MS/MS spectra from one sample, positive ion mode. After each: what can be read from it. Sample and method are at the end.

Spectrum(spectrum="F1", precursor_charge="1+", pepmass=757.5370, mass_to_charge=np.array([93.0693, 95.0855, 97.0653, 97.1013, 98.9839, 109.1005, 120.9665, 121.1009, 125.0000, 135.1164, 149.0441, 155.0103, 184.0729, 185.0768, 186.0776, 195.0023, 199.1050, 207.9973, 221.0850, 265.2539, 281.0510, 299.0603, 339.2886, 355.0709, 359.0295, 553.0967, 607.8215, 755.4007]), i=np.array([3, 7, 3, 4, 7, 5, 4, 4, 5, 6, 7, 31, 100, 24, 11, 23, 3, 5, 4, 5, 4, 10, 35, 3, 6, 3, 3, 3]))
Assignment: By mass alone: 135.1164 C10H15+, 109.1005 C8H13+, 95.0855 C7H11+. No formula scored well. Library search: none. RT = 42.9 min

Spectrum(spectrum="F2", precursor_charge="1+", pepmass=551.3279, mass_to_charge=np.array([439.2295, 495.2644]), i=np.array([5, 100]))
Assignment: Likely formula C34H47O4P ([M+H]+, ion C34H48O4P+). Likely class: Organic phosphoric acids and derivatives. This scan alone may not settle the call. RT = 42.8 min.
Annotated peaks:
- 495.2644 C30H40O4P+
Candidates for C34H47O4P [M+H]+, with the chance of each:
- bis(2,4-ditert-butylphenyl) phenyl phosphate, CC(C)(C)c1ccc(OP(=O)(Oc2ccccc2)Oc2ccc(C(C)(C)C)cc2C(C)(C)C)c(C(C)(C)C)c1 0.44
- not listed 0.56

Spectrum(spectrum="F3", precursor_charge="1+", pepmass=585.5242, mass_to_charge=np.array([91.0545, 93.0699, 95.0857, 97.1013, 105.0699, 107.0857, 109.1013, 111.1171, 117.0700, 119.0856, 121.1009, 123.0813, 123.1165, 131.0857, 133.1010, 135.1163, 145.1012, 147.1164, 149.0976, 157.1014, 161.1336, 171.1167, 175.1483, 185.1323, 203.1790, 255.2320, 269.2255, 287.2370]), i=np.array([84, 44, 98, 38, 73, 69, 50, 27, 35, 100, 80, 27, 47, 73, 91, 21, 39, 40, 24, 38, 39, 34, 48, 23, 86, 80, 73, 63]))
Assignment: Likely formula C39H68O3 ([M+H]+, ion C39H69O3+). RT = 43.1 min.
Annotated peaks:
- 287.2370 C20H31O+
- 269.2255 C20H29+
- 255.2320 C16H31O2+
- 203.1790 C15H23+
- 185.1323 C14H17+
- 175.1483 C13H19+
- 171.1167 C13H15+
- 157.1014 C12H13+
- 147.1164 C11H15+
- 145.1012 C11H13+
- 135.1163 C10H15+
- 133.1010 C10H13+
- 131.0857 C10H11+
- 123.1165 C9H15+
- 123.0813 C8H11O+
- 121.1009 C9H13+
- 119.0856 C9H11+
- 117.0700 C9H9+
- 111.1171 C8H15+
- 109.1013 C8H13+
- 107.0857 C8H11+
- 105.0699 C8H9+
- 97.1013 C7H13+
- 95.0857 C7H11+
- 93.0699 C7H9+
- 91.0545 C7H7+
Candidates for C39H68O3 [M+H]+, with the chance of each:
- nonadecanoyl (5Z,8Z,11Z,14Z)-icosa-5,8,11,14-tetraenoate, CCCCCC=CCC=CCC=CCC=CCCCC(=O)OC(=O)CCCCCCCCCCCCCCCCCC 0.23
- CCCCCC=CCC=CCC=CCC=CCCCC(=O)OCC(=O)CCCCCCCCCCCCCCCCC (in silico) 0.03
- not listed 0.74

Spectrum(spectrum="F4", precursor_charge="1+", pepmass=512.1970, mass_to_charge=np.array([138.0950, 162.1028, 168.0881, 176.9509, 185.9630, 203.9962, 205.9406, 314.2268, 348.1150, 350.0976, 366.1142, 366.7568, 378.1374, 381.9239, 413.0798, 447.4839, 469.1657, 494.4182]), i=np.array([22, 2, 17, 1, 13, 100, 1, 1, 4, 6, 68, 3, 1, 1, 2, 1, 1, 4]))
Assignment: The ion is C20H34NO14+. This scan alone may not settle the call. RT = 43.5 min

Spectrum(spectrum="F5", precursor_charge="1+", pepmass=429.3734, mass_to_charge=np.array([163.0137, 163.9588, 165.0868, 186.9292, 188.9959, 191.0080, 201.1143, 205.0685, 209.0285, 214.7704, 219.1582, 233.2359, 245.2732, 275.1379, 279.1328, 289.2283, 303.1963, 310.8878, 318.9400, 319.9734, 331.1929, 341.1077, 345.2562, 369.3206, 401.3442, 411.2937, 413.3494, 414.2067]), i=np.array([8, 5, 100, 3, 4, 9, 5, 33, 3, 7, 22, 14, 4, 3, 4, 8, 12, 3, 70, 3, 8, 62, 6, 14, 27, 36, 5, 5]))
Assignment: Ion formula probably C29H49O2+. This scan alone may not settle the call. Some main peaks are unassigned, so the spectrum may be mixed. RT = 42.6 min

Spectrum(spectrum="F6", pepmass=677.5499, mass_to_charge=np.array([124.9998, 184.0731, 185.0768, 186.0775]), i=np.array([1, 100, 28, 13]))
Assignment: Reads as inorganic or metal-containing ion. This scan alone may not settle the call. RT = 42.2 min

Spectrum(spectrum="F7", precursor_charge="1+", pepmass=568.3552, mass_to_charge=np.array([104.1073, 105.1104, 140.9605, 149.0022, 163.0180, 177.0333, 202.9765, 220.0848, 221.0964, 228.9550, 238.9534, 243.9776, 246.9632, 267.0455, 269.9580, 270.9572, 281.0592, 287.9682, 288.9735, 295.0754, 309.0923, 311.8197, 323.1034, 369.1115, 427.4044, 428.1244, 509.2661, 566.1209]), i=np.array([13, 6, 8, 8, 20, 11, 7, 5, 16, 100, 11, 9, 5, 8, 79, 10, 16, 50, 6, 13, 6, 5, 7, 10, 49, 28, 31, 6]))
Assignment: Ion formula probably C34H51NO4P+. This ion alone may not settle the call. Some main peaks are unassigned, so the spectrum may be mixed. RT = 43.1 min

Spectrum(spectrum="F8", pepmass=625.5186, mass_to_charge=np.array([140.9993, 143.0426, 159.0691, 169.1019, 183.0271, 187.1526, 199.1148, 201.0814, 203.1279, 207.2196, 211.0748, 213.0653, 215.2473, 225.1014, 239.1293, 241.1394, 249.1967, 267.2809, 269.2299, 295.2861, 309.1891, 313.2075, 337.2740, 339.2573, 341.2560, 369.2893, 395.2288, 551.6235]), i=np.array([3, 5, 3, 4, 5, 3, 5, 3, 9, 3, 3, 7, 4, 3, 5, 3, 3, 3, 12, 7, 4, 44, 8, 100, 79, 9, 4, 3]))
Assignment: The ion is C41H69O4+. This scan alone may not settle the call. Some main peaks are unassigned, so the spectrum may be mixed. RT = 42.8 min

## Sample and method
Species: Homo sapiens
Mass spectrometer: LTQ Orbitrap Velos
Study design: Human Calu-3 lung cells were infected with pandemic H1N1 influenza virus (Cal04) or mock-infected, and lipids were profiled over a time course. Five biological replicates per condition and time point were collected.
Strain: Calu-3
Method: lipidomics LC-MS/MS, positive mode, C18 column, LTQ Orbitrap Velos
Material: cultured lung cells, lipid extract
Treatment: mock infection
Time: 12 h
Extract: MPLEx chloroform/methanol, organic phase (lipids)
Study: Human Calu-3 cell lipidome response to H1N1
Keywords: omics, lipidomics, H7N9
